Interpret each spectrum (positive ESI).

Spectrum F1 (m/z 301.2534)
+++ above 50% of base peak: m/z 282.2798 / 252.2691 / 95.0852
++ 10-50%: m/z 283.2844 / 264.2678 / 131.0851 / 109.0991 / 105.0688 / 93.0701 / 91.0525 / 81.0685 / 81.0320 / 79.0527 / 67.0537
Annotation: The ion is C21H33O+. A better scan would help confirm this. Some main peaks are unassigned, so the spectrum may be mixed. RT 310 s.

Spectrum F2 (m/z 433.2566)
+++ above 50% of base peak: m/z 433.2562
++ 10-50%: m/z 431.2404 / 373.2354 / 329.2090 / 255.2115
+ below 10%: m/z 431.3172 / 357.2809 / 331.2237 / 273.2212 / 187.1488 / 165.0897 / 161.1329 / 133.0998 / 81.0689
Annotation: C23H38NaO6+; most likely C23H38O6 as [M+Na]+. No structure assigned. RT 322 s.
Peak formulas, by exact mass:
- m/z 81.0689 C6H9+
- m/z 161.1329 C12H17+
- m/z 187.1488 C14H19+
- m/z 255.2115 C19H27+ loss of C4H11NaO6
- m/z 273.2212 C19H29O+ loss of C4H9NaO5
- m/z 331.2237 C19H32NaO3+ loss of C4H6O3
- m/z 373.2354 C21H34NaO4+ loss of C2H4O2
- m/z 433.2562 precursor

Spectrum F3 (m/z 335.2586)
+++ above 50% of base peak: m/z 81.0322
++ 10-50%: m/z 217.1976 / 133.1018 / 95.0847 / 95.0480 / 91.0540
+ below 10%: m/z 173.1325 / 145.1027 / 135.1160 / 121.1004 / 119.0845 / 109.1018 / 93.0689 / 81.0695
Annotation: C21H35O3+; most likely C21H34O3 as [M+H]+. No structure assigned. RT 320 s.

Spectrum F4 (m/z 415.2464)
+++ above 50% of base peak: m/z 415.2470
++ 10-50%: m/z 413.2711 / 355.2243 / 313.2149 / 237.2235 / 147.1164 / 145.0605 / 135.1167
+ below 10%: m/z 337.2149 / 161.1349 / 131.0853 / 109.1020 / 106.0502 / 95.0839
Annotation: C23H36NaO5+; most likely C23H36O5 as [M+Na]+. No structure assigned. A better scan would help confirm this. RT 334 s.
Peak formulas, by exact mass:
- m/z 109.1020 C8H13+
- m/z 131.0853 C10H11+
- m/z 135.1167 C10H15+
- m/z 147.1164 C11H15+
- m/z 355.2243 C21H32NaO3+ loss of C2H4O2
- m/z 415.2470 precursor

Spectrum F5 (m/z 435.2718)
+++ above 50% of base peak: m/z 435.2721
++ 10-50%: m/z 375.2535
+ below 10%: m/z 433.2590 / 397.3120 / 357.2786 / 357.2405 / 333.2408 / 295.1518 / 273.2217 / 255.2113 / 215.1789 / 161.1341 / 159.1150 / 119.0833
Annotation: Ion formula probably C23H40NaO6+. RT 310 s.
Peak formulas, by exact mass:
- m/z 215.1789 C16H23+
- m/z 273.2217 C19H29O+ loss of C4H11NaO5
- m/z 375.2535 C23H35O4+ loss of H5NaO2
- m/z 435.2721 precursor

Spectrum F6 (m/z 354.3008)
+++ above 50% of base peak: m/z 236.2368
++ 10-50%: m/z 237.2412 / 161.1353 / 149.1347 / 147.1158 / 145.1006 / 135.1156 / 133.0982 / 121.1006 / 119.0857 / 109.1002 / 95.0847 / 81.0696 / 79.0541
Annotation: C21H40NO3+; most likely C21H39NO3 as [M+H]+. No structure assigned. RT 280 s.
Peak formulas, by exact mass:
- m/z 79.0541 C6H7+
- m/z 81.0696 C6H9+
- m/z 95.0847 C7H11+
- m/z 109.1002 C8H13+
- m/z 119.0857 C9H11+
- m/z 121.1006 C9H13+
- m/z 145.1006 C11H13+
- m/z 147.1158 C11H15+
- m/z 236.2368 C16H30N+ loss of C5H10O3

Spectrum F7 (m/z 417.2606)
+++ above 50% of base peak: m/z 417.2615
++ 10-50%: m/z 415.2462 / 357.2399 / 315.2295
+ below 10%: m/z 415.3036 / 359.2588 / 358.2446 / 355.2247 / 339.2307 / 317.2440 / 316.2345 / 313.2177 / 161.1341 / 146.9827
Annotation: C23H38NaO5+; most likely C23H38O5 as [M+Na]+. No structure assigned. A better scan would help confirm this. RT 343 s.
Peak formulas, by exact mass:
- m/z 313.2177 C21H29O2+ loss of C2H9NaO3
- m/z 317.2440 C19H34NaO2+ loss of C4H4O3
- m/z 357.2399 C21H34NaO3+ loss of C2H4O2
- m/z 359.2588 C23H35O3+ loss of H3NaO2
- m/z 417.2615 precursor

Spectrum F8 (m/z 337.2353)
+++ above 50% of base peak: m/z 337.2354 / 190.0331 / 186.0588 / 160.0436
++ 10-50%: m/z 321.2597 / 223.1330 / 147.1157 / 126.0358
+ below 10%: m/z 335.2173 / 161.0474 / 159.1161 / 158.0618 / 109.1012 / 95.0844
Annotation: Ion formula probably C20H33O4+. Some main peaks are unassigned, so the spectrum may be mixed. RT 312 s.

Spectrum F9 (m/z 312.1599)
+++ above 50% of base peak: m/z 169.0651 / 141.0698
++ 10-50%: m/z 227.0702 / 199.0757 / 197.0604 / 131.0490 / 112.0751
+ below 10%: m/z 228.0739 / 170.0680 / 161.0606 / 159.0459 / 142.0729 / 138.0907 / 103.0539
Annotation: Likely Piperettine, O=C(C=CC=CC=Cc1ccc2c(c1)OCO2)N1CCCCC1 (C19H21NO3, [M+H]+). RT 307 s.
Candidates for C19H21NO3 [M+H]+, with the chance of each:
- Piperettine, O=C(C=CC=CC=Cc1ccc2c(c1)OCO2)N1CCCCC1 71%
- not listed 29%
Peak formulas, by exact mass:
- m/z 103.0539 C8H7+
- m/z 112.0751 C6H10NO+ (*C(=O)N1CCCCC1)
- m/z 131.0490 C9H7O+ loss of C10H15NO2
- m/z 138.0907 C8H12NO+ (*C=CC(=O)N1CCCCC1)
- m/z 141.0698 C11H9+ loss of C8H13NO3
- m/z 161.0606 C10H9O2+ loss of C9H13NO
- m/z 169.0651 C12H9O+ loss of C7H13NO2
- m/z 197.0604 C13H9O2+ loss of C6H13NO
- m/z 199.0757 C13H11O2+ (*C=CC=CC=Cc1ccc2c(c1)OCO2)
- m/z 227.0702 C14H11O3+ (*C(=O)C=CC=CC=Cc1ccc2c(c1)OCO2)

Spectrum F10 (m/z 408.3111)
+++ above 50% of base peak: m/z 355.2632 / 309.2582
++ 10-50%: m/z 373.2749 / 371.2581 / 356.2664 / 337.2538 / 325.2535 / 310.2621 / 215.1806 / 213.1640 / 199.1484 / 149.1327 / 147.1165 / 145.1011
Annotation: Tentatively 12-Ketolithocholic acid, CC(CCC(=O)O)C1CCC2C3CCC4CC(O)CCC4(C)C3CC(=O)C12C (C24H38O4, [M+NH4]+). RT 293 s.
Candidates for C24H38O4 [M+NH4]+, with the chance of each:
- 12-Ketolithocholic acid, CC(CCC(=O)O)C1CCC2C3CCC4CC(O)CCC4(C)C3CC(=O)C12C 56%
- 7beta-Hydroxy-12-oxo-5beta-cholan-24-oic Acid, CC(CCC(=O)O)C1CCC2C3C(O)CC4CCCCC4(C)C3CC(=O)C12C 7%
- 3a,7k-chenodeoxy-cholic-acid, CC(CCC(=O)O)C1CCC2C3C(=O)CC4CC(O)CCC4(C)C3CCC12C 6%
- not listed 31%
Peak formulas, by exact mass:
- m/z 145.1011 C11H13+
- m/z 147.1165 C11H15+
- m/z 149.1327 C11H17+
- m/z 199.1484 C15H19+
- m/z 213.1640 C16H21+ loss of C8H21NO4
- m/z 215.1806 C16H23+ loss of C8H19NO4
- m/z 309.2582 C23H33+ loss of CH9NO4
- m/z 325.2535 C23H33O+ loss of CH9NO3
- m/z 337.2538 C24H33O+ loss of H9NO3
- m/z 355.2632 C24H35O2+ loss of 2 H2O + NH3
- m/z 373.2749 C24H37O3+ loss of H2O + NH3

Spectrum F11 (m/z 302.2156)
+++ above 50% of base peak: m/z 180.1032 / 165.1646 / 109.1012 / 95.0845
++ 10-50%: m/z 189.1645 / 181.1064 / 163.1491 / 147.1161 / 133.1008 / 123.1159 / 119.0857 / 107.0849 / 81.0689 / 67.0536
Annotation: Ion formula probably C16H32NO2S+. A better scan would help confirm this. RT 277 s.
Peak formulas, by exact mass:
- m/z 67.0536 C5H7+
- m/z 81.0689 C6H9+
- m/z 95.0845 C7H11+
- m/z 107.0849 C8H11+ loss of C8H21NO2S
- m/z 109.1012 C8H13+ loss of C8H19NO2S
- m/z 119.0857 C9H11+ loss of C7H21NO2S
- m/z 123.1159 C9H15+ loss of C7H17NO2S
- m/z 133.1008 C10H13+ loss of C6H19NO2S
- m/z 147.1161 C11H15+ loss of C5H17NO2S
- m/z 165.1646 C12H21+ loss of C4H11NO2S
- m/z 189.1645 C14H21+ loss of C2H11NO2S

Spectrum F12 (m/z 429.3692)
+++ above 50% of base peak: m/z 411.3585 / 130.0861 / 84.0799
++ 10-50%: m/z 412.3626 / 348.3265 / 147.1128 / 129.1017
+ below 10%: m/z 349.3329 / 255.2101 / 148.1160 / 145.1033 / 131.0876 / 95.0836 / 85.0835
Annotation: [M+H]+ of C24H48N2O4; a weak lead is 6-amino-2-(12-hydroxyoctadecanoylamino)hexanoic acid, CCCCCCC(O)CCCCCCCCCCC(=O)NC(CCCCN)C(=O)O or something close to it. Class: Carboxylic acids and derivatives. RT 288 s.
Candidates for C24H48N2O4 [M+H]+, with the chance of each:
- 6-amino-2-(12-hydroxyoctadecanoylamino)hexanoic acid, CCCCCCC(O)CCCCCCCCCCC(=O)NC(CCCCN)C(=O)O 26%
- CCCCCCC(O)CCCCCCCCCCC(=O)NCCCCC(N)C(=O)O (in silico) 3%
- not listed 71%
Peak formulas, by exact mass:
- m/z 84.0799 C5H10N+
- m/z 129.1017 C6H13N2O+
- m/z 130.0861 C6H12NO2+
- m/z 147.1128 C6H15N2O2+
- m/z 348.3265 C23H42NO+ loss of CH7NO3
- m/z 411.3585 C24H47N2O3+ loss of H2O

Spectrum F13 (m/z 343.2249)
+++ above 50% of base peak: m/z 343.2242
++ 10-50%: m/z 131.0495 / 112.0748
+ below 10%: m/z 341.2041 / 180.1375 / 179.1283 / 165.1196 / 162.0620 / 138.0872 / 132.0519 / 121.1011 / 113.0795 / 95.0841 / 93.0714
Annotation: Ion formula probably C22H31O3+. A better scan would help confirm this. RT 329 s.

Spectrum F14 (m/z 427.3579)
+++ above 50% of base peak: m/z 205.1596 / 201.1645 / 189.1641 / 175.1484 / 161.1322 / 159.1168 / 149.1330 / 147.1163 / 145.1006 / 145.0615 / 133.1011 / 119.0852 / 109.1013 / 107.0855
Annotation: The ion is C29H47O2+. RT 333 s.
Peak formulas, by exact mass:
- m/z 107.0855 C8H11+
- m/z 109.1013 C8H13+
- m/z 119.0852 C9H11+
- m/z 133.1011 C10H13+
- m/z 145.1006 C11H13+
- m/z 147.1163 C11H15+
- m/z 149.1330 C11H17+
- m/z 159.1168 C12H15+
- m/z 161.1322 C12H17+
- m/z 175.1484 C13H19+
- m/z 189.1641 C14H21+
- m/z 201.1645 C15H21+
- m/z 205.1596 C14H21O+

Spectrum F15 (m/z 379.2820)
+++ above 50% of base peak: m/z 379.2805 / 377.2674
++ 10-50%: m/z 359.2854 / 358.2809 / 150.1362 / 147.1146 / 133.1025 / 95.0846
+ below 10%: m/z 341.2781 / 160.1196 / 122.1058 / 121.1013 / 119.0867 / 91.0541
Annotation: Ion formula probably C21H40NaO4+. A better scan would help confirm this. RT 303 s.

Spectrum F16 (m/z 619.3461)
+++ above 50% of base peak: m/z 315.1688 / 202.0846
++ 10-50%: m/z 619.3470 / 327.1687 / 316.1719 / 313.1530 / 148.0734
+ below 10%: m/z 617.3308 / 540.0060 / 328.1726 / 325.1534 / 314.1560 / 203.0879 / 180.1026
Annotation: Likely Stercobilinogen, CCC1C(=O)NC(Cc2[nH]c(Cc3[nH]c(CC4NC(=O)C(C)C4CC)c(C)c3CCC(=O)O)c(CCC(=O)O)c2C)C1C (C33H48N4O6, [M+Na]+). RT 277 s.
Candidates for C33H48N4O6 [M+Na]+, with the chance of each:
- Stercobilinogen, CCC1C(=O)NC(Cc2[nH]c(Cc3[nH]c(CC4NC(=O)C(C)C4CC)c(C)c3CCC(=O)O)c(CCC(=O)O)c2C)C1C 75%
- not listed 25%
Peak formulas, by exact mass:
- m/z 148.0734 C7H11NNaO+
- m/z 619.3470 precursor

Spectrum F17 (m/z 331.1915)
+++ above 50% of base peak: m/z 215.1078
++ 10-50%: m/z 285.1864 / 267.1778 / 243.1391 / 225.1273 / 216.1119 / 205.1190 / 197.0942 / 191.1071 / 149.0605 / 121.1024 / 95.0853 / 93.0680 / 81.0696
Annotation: Tentatively Carnosol, CC(C)c1cc2c(c(O)c1O)C13CCCC(C)(C)C1CC2OC3=O (C20H26O4, [M+H]+). RT 313 s.
Candidates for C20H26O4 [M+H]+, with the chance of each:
- Carnosol, CC(C)c1cc2c(c(O)c1O)C13CCCC(C)(C)C1CC2OC3=O 59%
- CC(C)c1cc2c(c(O)c1O)C1C3CCC(C)(C)C1CC2OC3=O 5%
- CC(C)c1cc(O)c2c(c1O)C1CC3C(C)(C)CCCC23C(=O)O1 4%
- CC(C)C1=CC(=O)C2=C(CCC3C(C)(C)CCCC23C(=O)O)C1=O 3%
- not listed 29%
Peak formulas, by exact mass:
- m/z 81.0696 C6H9+
- m/z 95.0853 C7H11+
- m/z 149.0605 C9H9O2+ loss of C11H18O2
- m/z 191.1071 C12H15O2+ loss of C8H12O2
- m/z 215.1078 C14H15O2+ loss of C6H12O2
- m/z 225.1273 C16H17O+ loss of C4H10O3
- m/z 243.1391 C16H19O2+ loss of C4H8O2
- m/z 285.1864 C19H25O2+ loss of CH2O2

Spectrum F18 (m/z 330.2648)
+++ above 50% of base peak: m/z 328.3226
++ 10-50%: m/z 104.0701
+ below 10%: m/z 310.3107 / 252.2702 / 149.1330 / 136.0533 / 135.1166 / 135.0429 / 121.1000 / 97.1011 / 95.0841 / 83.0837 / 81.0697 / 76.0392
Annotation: Ion formula probably C18H36NO4+. This spectrum alone may not be enough to confirm it. Some main peaks are unassigned, so the spectrum may be mixed. RT 340 s.

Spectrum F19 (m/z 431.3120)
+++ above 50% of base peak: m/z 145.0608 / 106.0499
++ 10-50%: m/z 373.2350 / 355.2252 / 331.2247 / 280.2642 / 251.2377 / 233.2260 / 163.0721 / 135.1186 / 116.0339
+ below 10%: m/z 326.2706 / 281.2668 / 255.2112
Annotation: [M+H]+ of C22H42N2O6; a weak lead is N-3-hydroxy-13-methyl-hexadecanoyl glycyl-serine, CC(C)CCCCCCCCCCCC(O)CC(=O)NCC(=O)NC(CO)C(=O)O or something close to it. RT 330 s.
Candidates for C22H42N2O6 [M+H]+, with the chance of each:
- N-3-hydroxy-13-methyl-hexadecanoyl glycyl-serine, CC(C)CCCCCCCCCCCC(O)CC(=O)NCC(=O)NC(CO)C(=O)O 63%
- CCCCCCCCCCCCCCC(O)CC(=O)NCC(=O)NC(CO)C(=O)O (in silico) 4%
- not listed 33%
Peak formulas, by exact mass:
- m/z 106.0499 C3H8NO3+
- m/z 116.0339 C4H6NO3+
- m/z 145.0608 C5H9N2O3+
- m/z 163.0721 C5H11N2O4+
- m/z 233.2260 C17H29+ loss of C5H14N2O6
- m/z 251.2377 C17H31O+ loss of C5H12N2O5
- m/z 255.2112 C19H27+ loss of C3H16N2O6
- m/z 280.2642 C18H34NO+ loss of C4H9NO5
- m/z 326.2706 C19H36NO3+ loss of C3H7NO3
- m/z 373.2350 C18H33N2O6+ loss of C4H10

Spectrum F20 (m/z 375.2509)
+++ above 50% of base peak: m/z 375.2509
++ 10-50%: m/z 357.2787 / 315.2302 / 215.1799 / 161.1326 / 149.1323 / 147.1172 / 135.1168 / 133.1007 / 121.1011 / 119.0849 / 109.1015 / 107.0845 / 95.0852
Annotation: Ion formula probably C23H35O4+. RT 314 s.
Peak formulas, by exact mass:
- m/z 95.0852 C7H11+
- m/z 107.0845 C8H11+
- m/z 109.1015 C8H13+
- m/z 119.0849 C9H11+
- m/z 121.1011 C9H13+
- m/z 133.1007 C10H13+
- m/z 135.1168 C10H15+
- m/z 147.1172 C11H15+
- m/z 149.1323 C11H17+
- m/z 161.1326 C12H17+
- m/z 215.1799 C16H23+ loss of C7H12O4
- m/z 315.2302 C21H31O2+ loss of C2H4O2
- m/z 375.2509 precursor

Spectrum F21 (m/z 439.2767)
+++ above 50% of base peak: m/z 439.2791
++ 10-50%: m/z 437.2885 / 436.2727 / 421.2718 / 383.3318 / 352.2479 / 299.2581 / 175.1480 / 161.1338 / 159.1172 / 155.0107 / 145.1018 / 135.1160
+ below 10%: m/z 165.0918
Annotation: C21H40N2NaO6+; most likely C21H40N2O6 as [M+Na]+. No structure assigned. RT 321 s.
Peak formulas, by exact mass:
- m/z 135.1160 C10H15+
- m/z 145.1018 C11H13+
- m/z 159.1172 C12H15+
- m/z 165.0918 C10H13O2+
- m/z 175.1480 C13H19+
- m/z 299.2581 C18H35O3+ loss of C3H5N2NaO3
- m/z 439.2791 precursor

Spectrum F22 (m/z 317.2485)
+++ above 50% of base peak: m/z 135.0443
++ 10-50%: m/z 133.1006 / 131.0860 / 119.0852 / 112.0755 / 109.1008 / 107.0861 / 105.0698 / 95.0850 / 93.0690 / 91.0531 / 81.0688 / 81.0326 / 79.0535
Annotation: Ion formula probably C21H33O2+. A better scan would help confirm this. RT 314 s.
Peak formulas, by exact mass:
- m/z 79.0535 C6H7+
- m/z 81.0326 C5H5O+
- m/z 81.0688 C6H9+
- m/z 93.0690 C7H9+
- m/z 95.0850 C7H11+
- m/z 105.0698 C8H9+
- m/z 107.0861 C8H11+
- m/z 109.1008 C8H13+
- m/z 119.0852 C9H11+ loss of C12H22O2
- m/z 131.0860 C10H11+ loss of C11H22O2
- m/z 133.1006 C10H13+ loss of C11H20O2
- m/z 135.0443 C8H7O2+ loss of C13H26

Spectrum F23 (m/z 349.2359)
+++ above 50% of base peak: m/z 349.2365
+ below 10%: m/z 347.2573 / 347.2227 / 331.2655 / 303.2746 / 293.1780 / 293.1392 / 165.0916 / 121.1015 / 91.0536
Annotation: Ion formula probably C21H33O4+. A better scan would help confirm this. RT 325 s.

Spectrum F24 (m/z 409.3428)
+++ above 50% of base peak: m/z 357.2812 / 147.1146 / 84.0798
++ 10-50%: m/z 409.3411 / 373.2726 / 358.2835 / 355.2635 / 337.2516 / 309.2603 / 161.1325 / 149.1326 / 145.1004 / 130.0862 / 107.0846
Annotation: Ion formula probably C24H45N2O3+. RT 314 s.

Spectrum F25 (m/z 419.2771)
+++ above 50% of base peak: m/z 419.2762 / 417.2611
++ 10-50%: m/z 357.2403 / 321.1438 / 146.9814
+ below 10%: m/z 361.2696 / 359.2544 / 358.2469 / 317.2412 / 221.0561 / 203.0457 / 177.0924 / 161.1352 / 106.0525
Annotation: Ion formula probably C23H40NaO5+. A better scan would help confirm this. RT 342 s.

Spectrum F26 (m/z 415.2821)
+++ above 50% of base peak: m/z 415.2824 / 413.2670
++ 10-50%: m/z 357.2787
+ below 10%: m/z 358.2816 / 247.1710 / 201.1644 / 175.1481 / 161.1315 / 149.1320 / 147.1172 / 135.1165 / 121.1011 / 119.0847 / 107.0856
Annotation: The ion is C24H40NaO4+. RT 305 s.

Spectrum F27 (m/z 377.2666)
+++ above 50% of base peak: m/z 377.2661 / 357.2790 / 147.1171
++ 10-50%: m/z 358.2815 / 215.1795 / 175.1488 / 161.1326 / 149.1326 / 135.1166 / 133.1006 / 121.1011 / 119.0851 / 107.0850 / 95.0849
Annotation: Ion formula probably C23H37O4+. RT 307 s.
Peak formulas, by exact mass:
- m/z 95.0849 C7H11+
- m/z 107.0850 C8H11+
- m/z 119.0851 C9H11+
- m/z 121.1011 C9H13+
- m/z 133.1006 C10H13+
- m/z 135.1166 C10H15+
- m/z 147.1171 C11H15+
- m/z 149.1326 C11H17+
- m/z 161.1326 C12H17+
- m/z 175.1488 C13H19+
- m/z 215.1795 C16H23+ loss of C7H14O4
- m/z 377.2661 precursor

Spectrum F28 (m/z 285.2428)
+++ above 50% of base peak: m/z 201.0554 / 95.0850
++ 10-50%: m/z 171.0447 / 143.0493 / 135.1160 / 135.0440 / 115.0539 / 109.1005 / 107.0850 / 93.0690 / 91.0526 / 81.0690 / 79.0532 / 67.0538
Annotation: The ion is C17H33O3+. RT 298 s.
Peak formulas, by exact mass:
- m/z 67.0538 C5H7+
- m/z 79.0532 C6H7+
- m/z 81.0690 C6H9+
- m/z 93.0690 C7H9+ loss of C10H24O3
- m/z 95.0850 C7H11+ loss of C10H22O3
- m/z 107.0850 C8H11+ loss of C9H22O3
- m/z 109.1005 C8H13+ loss of C9H20O3
- m/z 135.1160 C10H15+ loss of C7H18O3

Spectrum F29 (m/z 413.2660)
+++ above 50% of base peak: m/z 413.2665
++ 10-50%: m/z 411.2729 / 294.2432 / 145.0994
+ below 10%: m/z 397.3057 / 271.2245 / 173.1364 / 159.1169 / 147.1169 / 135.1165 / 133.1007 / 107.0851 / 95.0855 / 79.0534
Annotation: Low-mass fragments fit 159.1169 C12H15+, 147.1169 C11H15+, 135.1165 C10H15+, 133.1007 C10H13+, 107.0851 C8H11+, 95.0855 C7H11+, 79.0534 C6H7+. Formula: undetermined. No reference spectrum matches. RT 283 s.

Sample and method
Source: Homo sapiens
Acquired on: maXis
Method: positive polarity, maXis Q-TOF
Material: homogenized human fecal material
Study: NIST Human Fecal Material Standards Positive Polarity Q-TOF
